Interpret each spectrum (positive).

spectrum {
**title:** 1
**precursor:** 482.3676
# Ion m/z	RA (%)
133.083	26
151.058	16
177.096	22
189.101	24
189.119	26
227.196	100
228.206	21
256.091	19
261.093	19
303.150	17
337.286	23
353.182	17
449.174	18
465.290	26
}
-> The ion is C24H52NO8+. This scan alone may not settle the call. Much of the strong signal is not assigned to this ion. Elutes at 6.4 min.

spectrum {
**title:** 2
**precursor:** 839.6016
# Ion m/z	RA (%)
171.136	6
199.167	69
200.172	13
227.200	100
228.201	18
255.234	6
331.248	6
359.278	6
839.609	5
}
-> Likely CCCCCCCCCCCC(=O)OCCOCCOCCOCCOCCOCCOCCOCCOCCOCCOCCOC(=O)CCCCCCCCC or a close isomer (C44H86O14, [M+H]+). Much of the strong signal is not assigned to this ion. Elutes at 8.5 min.

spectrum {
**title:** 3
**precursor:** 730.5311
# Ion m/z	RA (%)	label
170.118	8	C9H16NO2+
174.069	8
177.106	15
195.063	7
255.188	10
255.231	100	C16H31O2+
256.232	20
257.237	8
387.210	7
449.351	12	C24H49O7+
648.461	8
669.471	12	C34H69O12+
670.481	12	C33H68NO12+
730.538	44	precursor
}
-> Ion formula probably C36H76NO13+. Another ion of the same compound would help confirm this. Estimated probability 0.76. Elutes at 6.9 min.

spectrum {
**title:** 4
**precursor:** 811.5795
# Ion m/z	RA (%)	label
171.138	100	C10H19O2+
172.140	29
227.201	97	C14H27O2+
228.200	22
229.196	7	C17H25+
337.099	6
347.238	7	C25H31O+
359.282	8	C20H39O5+
367.340	6	C27H43+
462.307	5
628.432	5
655.977	5
747.434	6
811.571	8	precursor
}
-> Tentatively CCCCCCCCCCCC(=O)OCCOCCOCCOCCOCCOCCOCCOCCOCCOCCOCCOC(=O)CCCCCCC or a related isomer (C42H82O14, [M+H]+). Estimated probability 0.66. Elutes at 8.1 min.
Structure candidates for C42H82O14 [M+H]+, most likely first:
0.66 CCCCCCCCCCCC(=O)OCCOCCOCCOCCOCCOCCOCCOCCOCCOCCOCCOC(=O)CCCCCCC
0.08 CCCCCCCCCCCC(=O)OCCOCCOCCOCCOCCOCCOCCOCCOCCOCCOCCOC(=O)C(CC)CCCC
0.26 something else

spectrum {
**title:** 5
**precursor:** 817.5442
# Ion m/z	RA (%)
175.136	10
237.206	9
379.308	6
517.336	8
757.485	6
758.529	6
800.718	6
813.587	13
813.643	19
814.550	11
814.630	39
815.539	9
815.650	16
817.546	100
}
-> Ion formula probably C42H82KO12+. Another ion of the same compound would help confirm this. Elutes at 9.0 min.

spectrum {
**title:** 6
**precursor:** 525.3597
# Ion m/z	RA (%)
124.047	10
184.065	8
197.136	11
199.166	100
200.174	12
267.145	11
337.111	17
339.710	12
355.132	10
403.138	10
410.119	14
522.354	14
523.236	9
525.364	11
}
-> Ion formula probably C26H53O10+. This scan alone may not settle the call. Much of the strong signal is not assigned to this ion. Elutes at 5.7 min.

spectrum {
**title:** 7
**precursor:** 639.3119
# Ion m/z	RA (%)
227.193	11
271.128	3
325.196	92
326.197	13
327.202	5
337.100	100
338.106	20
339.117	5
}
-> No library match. Ranked ion formulas (unconfirmed): C29H52O13P+, score 0.11. Elutes at 6.8 min.

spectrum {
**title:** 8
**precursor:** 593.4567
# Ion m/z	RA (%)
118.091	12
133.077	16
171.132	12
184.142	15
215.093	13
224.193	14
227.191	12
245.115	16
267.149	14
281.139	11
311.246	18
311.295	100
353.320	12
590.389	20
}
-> The ion is C32H65O9+. This scan alone may not settle the call. Much of the strong signal is not assigned to this ion. Elutes at 8.2 min.

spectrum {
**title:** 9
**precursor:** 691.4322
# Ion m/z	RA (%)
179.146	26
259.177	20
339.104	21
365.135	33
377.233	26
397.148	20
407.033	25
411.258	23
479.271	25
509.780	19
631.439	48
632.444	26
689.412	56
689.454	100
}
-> Ion formula probably C34H68KO11+. Another ion of the same compound would help confirm this. Elutes at 7.6 min.

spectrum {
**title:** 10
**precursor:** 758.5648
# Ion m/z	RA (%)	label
135.087	12
184.075	22
215.071	12	C13H11O3+
256.251	19
283.263	100	C18H35O2+
311.316	13
337.059	16
337.110	19
351.283	13
365.773	16
675.462	31
697.504	16
737.472	14
758.561	25
}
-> Ion formula probably C42H81NO8P+. Estimated probability 0.56. Elutes at 7.5 min.

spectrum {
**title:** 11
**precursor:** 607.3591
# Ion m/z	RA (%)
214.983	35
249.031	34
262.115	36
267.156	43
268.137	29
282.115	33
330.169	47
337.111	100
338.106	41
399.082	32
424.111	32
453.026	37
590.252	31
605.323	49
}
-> The ion is C28H56NaO12+. Another ion of the same compound would help confirm this. Elutes at 5.0 min.

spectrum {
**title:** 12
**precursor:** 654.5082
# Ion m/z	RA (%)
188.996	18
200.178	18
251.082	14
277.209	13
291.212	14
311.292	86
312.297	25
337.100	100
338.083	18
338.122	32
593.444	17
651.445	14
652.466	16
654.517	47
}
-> Ion formula probably C34H72NO10+. This scan alone may not settle the call. Elutes at 8.2 min.

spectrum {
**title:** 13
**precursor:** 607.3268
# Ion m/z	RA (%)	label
116.060	11
233.081	12
248.951	13
273.087	11
295.072	12
295.153	11
313.051	15
337.073	17	C10H18NaO11+
337.110	35
365.133	18	C11H25O13+
372.064	11
570.200	20
605.337	14
607.328	100	precursor
}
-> Likely formula C27H52O13 ([M+Na]+, ion C27H52NaO13+). Another ion of the same compound would help confirm this. Estimated probability 0.84. Elutes at 3.9 min.

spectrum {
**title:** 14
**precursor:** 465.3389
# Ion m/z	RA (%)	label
133.071	8
166.091	5
177.107	11
179.114	7
197.020	8
227.199	100	C14H27O2+
228.202	22
233.064	9
253.138	8
277.227	11
299.289	6
305.250	5
338.098	7
446.201	7
}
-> Ion formula probably C24H49O8+. Estimated probability 0.58. Elutes at 6.4 min.
Structure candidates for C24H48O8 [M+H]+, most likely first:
0.43 CCCCCCCCCCCC(=O)OCCOCCOCCOCCOCCOCCO
0.57 something else

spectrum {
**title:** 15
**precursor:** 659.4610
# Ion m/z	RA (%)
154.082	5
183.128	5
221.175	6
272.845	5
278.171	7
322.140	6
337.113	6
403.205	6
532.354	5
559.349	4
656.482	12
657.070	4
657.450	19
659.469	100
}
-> Ion formula probably C34H68NaO10+. Another ion of the same compound would help confirm this. Elutes at 8.2 min.

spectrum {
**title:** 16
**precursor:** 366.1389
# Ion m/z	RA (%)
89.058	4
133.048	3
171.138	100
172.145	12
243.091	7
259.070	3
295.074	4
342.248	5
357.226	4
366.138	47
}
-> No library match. Formula: undetermined. Elutes at 4.9 min.

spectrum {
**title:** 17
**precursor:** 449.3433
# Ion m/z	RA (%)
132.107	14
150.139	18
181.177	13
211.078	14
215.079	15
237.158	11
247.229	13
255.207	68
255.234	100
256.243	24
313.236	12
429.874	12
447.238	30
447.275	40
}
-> Ion formula probably C24H49O7+. This scan alone may not settle the call. Much of the strong signal is not assigned to this ion. Elutes at 7.0 min.

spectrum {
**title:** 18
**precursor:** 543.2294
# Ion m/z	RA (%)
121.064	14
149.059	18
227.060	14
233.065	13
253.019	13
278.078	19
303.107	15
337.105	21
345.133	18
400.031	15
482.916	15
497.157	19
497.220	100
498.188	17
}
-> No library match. Ranked ion formulas (unconfirmed): C33H32N2NaO4+, score 0.18. Elutes at 2.7 min.

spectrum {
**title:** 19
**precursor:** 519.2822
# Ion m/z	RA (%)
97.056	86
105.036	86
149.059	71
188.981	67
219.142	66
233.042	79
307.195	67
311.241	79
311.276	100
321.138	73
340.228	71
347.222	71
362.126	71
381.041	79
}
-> Ion formula probably C23H44NaO11+. Another ion of the same compound would help confirm this. Elutes at 3.8 min.

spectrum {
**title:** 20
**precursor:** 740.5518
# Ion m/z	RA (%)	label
171.138	99	C10H19O2+
199.159	18
199.181	13
227.171	34
227.203	100	C14H27O2+
228.201	33
311.296	10	C20H39O2+
365.129	19
397.226	9
435.371	9	C24H51O6+
486.155	11
679.473	14
680.455	9
740.555	45	precursor
}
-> Tentatively CCCCCCCCCCCC(=O)OCCOCCOCCOCCOCCOCCOCCOCCOCCOC(=O)CCCCCCC or a related isomer (C38H74O12, [M+NH4]+). This scan alone may not settle the call. Estimated probability 0.66. Elutes at 8.2 min.
Structure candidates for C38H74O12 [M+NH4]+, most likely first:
0.66 CCCCCCCCCCCC(=O)OCCOCCOCCOCCOCCOCCOCCOCCOCCOC(=O)CCCCCCC
0.05 CCCCCCCCCCCC(=O)OCCOCCOCCOCCOCCOCCOCCOCCOCCOC(=O)C(CC)CCCC
0.29 something else

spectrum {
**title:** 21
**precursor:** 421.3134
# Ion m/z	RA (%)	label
85.105	6
89.053	5
122.066	5
195.190	5
227.201	100	C14H27O2+
228.171	8
228.210	14
239.149	5	C10H23O6+
292.219	5
293.113	5
317.131	5
402.302	5
419.263	6
421.313	12	precursor
}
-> Ion formula probably C22H45O7+. Estimated probability 0.58. Elutes at 6.4 min.
Structure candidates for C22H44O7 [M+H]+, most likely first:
0.38 CCCCCCCCCCCC(=O)OCCOCCOCCOCCOCCO
0.62 something else

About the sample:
Organism: Homo sapiens
MS platform: maXis
Preparation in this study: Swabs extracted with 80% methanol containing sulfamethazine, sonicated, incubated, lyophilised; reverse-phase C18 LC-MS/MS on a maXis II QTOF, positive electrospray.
Material: skin swab
Method: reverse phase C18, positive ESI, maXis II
Clinical group: deceased
Treatment: decomposition of donor body outdoors
Extract: 80% methanol
Dataset: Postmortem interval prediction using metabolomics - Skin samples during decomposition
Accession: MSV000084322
